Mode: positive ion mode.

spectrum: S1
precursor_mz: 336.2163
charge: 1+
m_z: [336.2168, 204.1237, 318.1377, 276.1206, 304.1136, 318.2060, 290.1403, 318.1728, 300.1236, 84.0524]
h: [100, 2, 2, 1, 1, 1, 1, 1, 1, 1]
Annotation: Ion formula probably C19H30NO4+. This ion alone may not settle the call. RT 4.1 min.

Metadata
Source given for the study: environmental samples
MS platform: LTQ Orbitrap Elite
This injection: material: seawater dissolved organic matter; setting: coastal pier, diel sampling; extract: PPL solid-phase extraction; method: positive mode DDA LC-MS/MS, LTQ Orbitrap Elite
Data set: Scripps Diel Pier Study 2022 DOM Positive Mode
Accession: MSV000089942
